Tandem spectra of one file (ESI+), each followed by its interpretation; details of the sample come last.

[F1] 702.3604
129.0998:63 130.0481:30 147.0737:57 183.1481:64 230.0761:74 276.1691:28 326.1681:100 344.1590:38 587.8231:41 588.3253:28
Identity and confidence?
Unknown. tR 5.2 min.

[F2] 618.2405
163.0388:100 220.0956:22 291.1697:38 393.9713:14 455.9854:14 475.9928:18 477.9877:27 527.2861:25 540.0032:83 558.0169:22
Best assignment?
Best ion formula, uncertain: C27H40NO15+. Some main peaks are unassigned, so the spectrum may be mixed. tR 4.0 min.

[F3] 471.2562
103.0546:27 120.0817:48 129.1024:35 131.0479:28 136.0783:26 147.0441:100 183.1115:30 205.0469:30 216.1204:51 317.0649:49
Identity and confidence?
Low-mass fragments fit 120.0817 C8H10N+, 103.0546 C8H7+. tR 4.6 min.

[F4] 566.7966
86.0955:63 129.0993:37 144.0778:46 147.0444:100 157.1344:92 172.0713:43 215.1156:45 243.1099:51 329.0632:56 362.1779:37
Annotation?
Low-mass fragments fit 157.1344 C8H17N2O+, 86.0955 C5H12N+. tR 4.3 min.

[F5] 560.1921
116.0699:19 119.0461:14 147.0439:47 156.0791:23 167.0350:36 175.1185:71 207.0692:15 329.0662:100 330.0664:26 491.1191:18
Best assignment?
Low-mass fragments fit 116.0699 C5H10NO2+. tR 4.2 min.

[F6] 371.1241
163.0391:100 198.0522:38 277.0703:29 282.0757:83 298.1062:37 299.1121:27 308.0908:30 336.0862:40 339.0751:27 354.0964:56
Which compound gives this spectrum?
Best ion formula, uncertain: C19H19N2O6+. tR 4.7 min.
Annotated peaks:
- 354.0964: C19H16NO6+
- 336.0862: C19H14NO5+
- 308.0908: C18H14NO4+
- 298.1062: C17H16NO4+
- 282.0757: C16H12NO4+
- 277.0703: C14H13O6+
- 163.0391: C9H7O3+
Structure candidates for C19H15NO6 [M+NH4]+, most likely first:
- O=C(O)Cc1c[nH]c2ccc(OC(=O)C=Cc3ccc(O)c(O)c3)cc12 (in silico), p=16%
- none of these, p=84%

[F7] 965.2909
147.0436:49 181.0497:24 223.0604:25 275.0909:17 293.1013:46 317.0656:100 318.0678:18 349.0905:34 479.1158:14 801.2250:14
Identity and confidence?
Best ion formula, uncertain: C44H53O24+. tR 5.0 min.
Annotated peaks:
- 349.0905: C17H17O8+
- 317.0656: C16H13O7+
- 293.1013: C15H17O6+
- 275.0909: C15H15O5+
- 223.0604: C11H11O5+
- 181.0497: C9H9O4+
- 147.0436: C9H7O2+

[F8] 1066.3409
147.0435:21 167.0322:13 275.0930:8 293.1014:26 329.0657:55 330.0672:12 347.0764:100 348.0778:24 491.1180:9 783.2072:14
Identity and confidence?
Best ion formula, uncertain: C48H60NO26+. tR 4.4 min.
Annotated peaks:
- 491.1180: C23H23O12+
- 347.0764: C17H15O8+
- 329.0657: C17H13O7+
- 293.1014: C15H17O6+
- 275.0930: C15H15O5+
- 147.0435: C9H7O2+

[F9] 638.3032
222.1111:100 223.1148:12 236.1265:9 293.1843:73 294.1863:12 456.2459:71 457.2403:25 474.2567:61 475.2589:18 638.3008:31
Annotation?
[M+H]+ of C34H43N3O9; best candidate, uncertain: O=C(CCc1ccc(O)c(O)c1)NCCCCN(CCCNC(=O)CCc1ccc(O)c(O)c1)C(=O)CCc1ccc(O)c(O)c1. tR 5.2 min.
Annotated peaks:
- 638.3008: precursor
- 293.1843: C16H25N2O3+
- 236.1265: C13H18NO3+
- 222.1111: C12H16NO3+
Structure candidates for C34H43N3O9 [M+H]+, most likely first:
- O=C(CCc1ccc(O)c(O)c1)NCCCCN(CCCNC(=O)CCc1ccc(O)c(O)c1)C(=O)CCc1ccc(O)c(O)c1, p=52%
- O=C(CCc1ccc(O)c(O)c1)NCCCNCCCCN(C(=O)CCc1ccc(O)c(O)c1)C(=O)CCc1ccc(O)c(O)c1 (in silico), p=3%
- none of these, p=45%

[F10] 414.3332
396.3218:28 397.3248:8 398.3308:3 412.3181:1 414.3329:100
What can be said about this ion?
Best ion formula, uncertain: C27H44NO2+. This scan alone may not settle the call. tR 5.2 min.

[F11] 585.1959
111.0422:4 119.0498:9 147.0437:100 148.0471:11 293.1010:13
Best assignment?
Best ion formula, uncertain: C30H33O12+. tR 4.4 min.
Annotated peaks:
- 293.1010: C15H17O6+
- 147.0437: C9H7O2+
- 119.0498: C8H7O+

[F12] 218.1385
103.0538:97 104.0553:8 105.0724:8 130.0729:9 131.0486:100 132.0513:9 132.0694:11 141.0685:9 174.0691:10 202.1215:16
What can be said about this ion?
Best ion formula, uncertain: C10H20NO4+. tR 4.3 min.
Annotated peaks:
- 103.0538: C8H7+

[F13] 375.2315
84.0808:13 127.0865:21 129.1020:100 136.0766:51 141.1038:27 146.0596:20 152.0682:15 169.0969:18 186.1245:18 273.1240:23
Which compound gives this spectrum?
Low-mass fragments fit 136.0766 C8H10NO+, 84.0808 C5H10N+. tR 4.8 min.

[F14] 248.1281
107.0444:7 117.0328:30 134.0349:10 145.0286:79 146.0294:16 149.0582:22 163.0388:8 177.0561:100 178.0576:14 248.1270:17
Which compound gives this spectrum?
Composition C14H18NO3+; not identified further. tR 3.8 min.

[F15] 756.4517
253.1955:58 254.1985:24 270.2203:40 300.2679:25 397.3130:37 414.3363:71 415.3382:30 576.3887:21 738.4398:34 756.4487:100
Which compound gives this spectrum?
Mass differences fit H2O to 738.4398, C6H12O6 to 576.3887. Candidate ion formulas, none certain: C37H67NNaO13+ (93% of fragment height). tR 5.5 min.

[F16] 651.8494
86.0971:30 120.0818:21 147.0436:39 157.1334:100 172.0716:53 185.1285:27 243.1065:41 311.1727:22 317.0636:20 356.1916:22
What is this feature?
Low-mass fragments fit 120.0818 C8H10N+, 86.0971 C5H12N+. tR 4.8 min.

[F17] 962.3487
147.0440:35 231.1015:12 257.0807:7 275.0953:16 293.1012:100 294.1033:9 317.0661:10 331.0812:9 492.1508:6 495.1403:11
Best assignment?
Likely formula C21H28O12 ([2M+NH4]+, ion C42H60NO24+). Another ion of the same compound would help confirm this. tR 4.5 min.
Annotated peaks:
- 492.1508: C23H26NO11+
- 331.0812: C17H15O7+
- 317.0661: C16H13O7+
- 293.1012: C15H17O6+
- 275.0953: C8H19O10+
- 257.0807: C15H13O4+
- 231.1015: C14H15O3+
- 147.0440: C9H7O2+

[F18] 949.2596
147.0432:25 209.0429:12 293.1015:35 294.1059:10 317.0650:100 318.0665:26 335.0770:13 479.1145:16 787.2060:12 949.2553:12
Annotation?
[M]+ of C43H49O24; a weak lead is COc1cc(-c2[o+]c3cc(O)cc(OC4OC(CO)C(O)C(O)C4O)c3cc2OC2OC(COC3OC(C)C(OC(=O)C=Cc4ccc(O)c(O)c4)C(O)C3O)C(O)C(O)C2O)cc(O)c1O or something close to it. tR 4.4 min.
Annotated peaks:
- 949.2553: precursor
- 787.2060: C37H39O19+
- 335.0770: C16H15O8+
- 317.0650: C16H13O7+
- 293.1015: C15H17O6+
- 209.0429: C10H9O5+
- 147.0432: C9H7O2+
Structure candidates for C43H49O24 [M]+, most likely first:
- COc1cc(-c2[o+]c3cc(O)cc(OC4OC(CO)C(O)C(O)C4O)c3cc2OC2OC(COC3OC(C)C(OC(=O)C=Cc4ccc(O)c(O)c4)C(O)C3O)C(O)C(O)C2O)cc(O)c1O, p=38%
- COc1cc(-c2[o+]c3cc(O)cc(OC4OC(CO)C(O)C(O)C4O)c3cc2OC2OC(COC3OC(C)C(O)C(O)C3O)C(O)C(OC(=O)C=Cc3ccc(O)c(O)c3)C2O)cc(O)c1O, p=6%
- none of these, p=56%

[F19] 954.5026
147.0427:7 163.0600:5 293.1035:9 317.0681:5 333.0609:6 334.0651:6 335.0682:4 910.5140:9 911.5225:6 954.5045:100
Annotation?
Mass differences fit CO2 to 910.5140. tR 5.4 min.

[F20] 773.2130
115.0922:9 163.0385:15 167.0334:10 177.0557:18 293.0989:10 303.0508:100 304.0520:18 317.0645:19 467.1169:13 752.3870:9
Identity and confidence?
[M+H]+ of C33H40O21; a weak lead is Peruvianoside III, CC1OC(OCC2OC(Oc3c(-c4ccc(O)c(O)c4)oc4cc(O)cc(O)c4c3=O)C(OC3OC(CO)C(O)C(O)C3O)C(O)C2O)C(O)C(O)C1O or something close to it. tR 4.5 min.
Annotated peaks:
- 467.1169: C21H23O12+
- 317.0645: C16H13O7+
- 303.0508: C15H11O7+
- 177.0557: C10H9O3+
- 167.0334: C8H7O4+
- 163.0385: C9H7O3+
Structure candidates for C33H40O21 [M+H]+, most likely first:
- Peruvianoside III, CC1OC(OCC2OC(Oc3c(-c4ccc(O)c(O)c4)oc4cc(O)cc(O)c4c3=O)C(OC3OC(CO)C(O)C(O)C3O)C(O)C2O)C(O)C(O)C1O, p=7%
- quercetin 3-rutinoside-7-galactoside, CC1OC(OCC2OC(Oc3c(-c4ccc(O)c(O)c4)oc4cc(OC5OC(CO)C(O)C(O)C5O)cc(O)c4c3=O)C(O)C(O)C2O)C(O)C(O)C1O, p=3%
- Quercetin 3-(2G-rhamnosylgentiobioside), CC1OC(OC2C(Oc3c(-c4ccc(O)c(O)c4)oc4cc(O)cc(O)c4c3=O)OC(COC3OC(CO)C(O)C(O)C3O)C(O)C2O)C(O)C(O)C1O, p=3%
- none of these, p=87%

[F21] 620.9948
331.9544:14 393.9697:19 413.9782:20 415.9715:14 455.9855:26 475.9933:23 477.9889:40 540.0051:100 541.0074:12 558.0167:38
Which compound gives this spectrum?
Reads as inorganic or metal-containing ion. tR 5.1 min.

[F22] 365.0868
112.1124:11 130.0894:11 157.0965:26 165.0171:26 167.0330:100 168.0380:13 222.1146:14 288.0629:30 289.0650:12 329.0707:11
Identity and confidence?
Best ion formula, uncertain: C17H17O9+. tR 4.1 min.
Annotated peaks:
- 167.0330: C8H7O4+
- 165.0171: C8H5O4+

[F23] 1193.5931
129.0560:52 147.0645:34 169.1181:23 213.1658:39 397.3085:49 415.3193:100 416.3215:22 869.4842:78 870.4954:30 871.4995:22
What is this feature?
Likely formula C57H92O26 ([M+H]+, ion C57H93O26+). tR 5.4 min.
Annotated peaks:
- 871.4995: C45H75O16+
- 869.4842: C45H73O16+
- 415.3193: C27H43O3+
- 397.3085: C27H41O2+
- 147.0645: C6H11O4+
Structure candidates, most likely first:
- CC1=C(CCC(C)COC2OC(CO)C(O)C(O)C2O)OC2CC3C4CC=C5CC(OC6OC(CO)C(O)C(OC7OC(C)C(OC8OC(CO)C(O)C(O)C8O)C(O)C7O)C6OC6OC(C)C(O)C(O)C6O)CCC5(C)C4CCC3(C)C12 as [M+H]+, p=7%
- CC(CCC1(O)OC2CC3C4CC=C5CC(OC6OC(CO)C(OC7OC(CO)C(O)C(OC8OC(C)C(O)C(O)C8O)C7O)C(O)C6OC6OC(C)C(O)C(O)C6O)CCC5(C)C4CCC3(C)C2C1C)COC1OC(CO)C(O)C(O)C1O as [M+H-H2O]+, p=5%
- CC1=C(CCC(C)COC2OC(COC3OC(CO)C(O)C(O)C3O)C(O)C(O)C2O)OC2CC3C4CC=C5CC(OC6OC(CO)C(OC7OC(C)C(O)C(O)C7O)C(O)C6OC6OC(C)C(O)C(O)C6O)CCC5(C)C4CCC3(C)C12 as [M+H]+, p=4%
- none of these, p=84%

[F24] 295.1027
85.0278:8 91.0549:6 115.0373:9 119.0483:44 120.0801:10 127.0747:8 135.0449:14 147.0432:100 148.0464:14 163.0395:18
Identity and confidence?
Best ion formula, uncertain: C11H19O9+. tR 4.3 min.
Annotated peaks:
- 163.0395: C9H7O3+
- 147.0432: C9H7O2+
- 135.0449: C8H7O2+
- 127.0747: C7H11O2+
- 119.0483: C8H7O+
- 91.0549: C7H7+
- 85.0278: C4H5O2+

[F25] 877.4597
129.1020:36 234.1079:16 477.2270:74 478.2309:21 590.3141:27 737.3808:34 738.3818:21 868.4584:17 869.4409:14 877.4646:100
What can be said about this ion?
No confident match or formula. tR 5.4 min.

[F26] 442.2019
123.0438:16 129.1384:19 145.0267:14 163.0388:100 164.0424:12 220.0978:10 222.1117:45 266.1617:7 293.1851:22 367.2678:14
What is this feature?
Low-mass fragments fit 129.1384 C7H17N2+. tR 3.9 min.

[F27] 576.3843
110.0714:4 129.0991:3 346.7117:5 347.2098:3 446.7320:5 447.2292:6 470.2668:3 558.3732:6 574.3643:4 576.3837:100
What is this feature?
Mass differences fit H2O to 558.3732. tR 5.2 min.

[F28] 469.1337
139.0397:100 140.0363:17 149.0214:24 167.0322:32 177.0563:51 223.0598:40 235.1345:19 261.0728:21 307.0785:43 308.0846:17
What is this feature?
Composition C21H25O12+; not identified further. This scan alone may not settle the call. tR 3.8 min.

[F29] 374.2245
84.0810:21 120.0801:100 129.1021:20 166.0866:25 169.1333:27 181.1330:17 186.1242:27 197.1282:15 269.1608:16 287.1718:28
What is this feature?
Low-mass fragments fit 84.0810 C5H10N+. tR 4.6 min.

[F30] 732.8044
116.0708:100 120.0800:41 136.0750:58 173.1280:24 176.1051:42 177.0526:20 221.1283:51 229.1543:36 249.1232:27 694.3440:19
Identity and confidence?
Low-mass fragments fit 116.0708 C5H10NO2+. tR 5.3 min.

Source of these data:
Organism or sample type: Solanum tuberosum
Mass spectrometer: maXis Impact
Treatment: Microwaved
Method: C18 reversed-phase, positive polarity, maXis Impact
Material: potato tuber
Strain: Purple Majesty
Flesh color: Purple
Dataset: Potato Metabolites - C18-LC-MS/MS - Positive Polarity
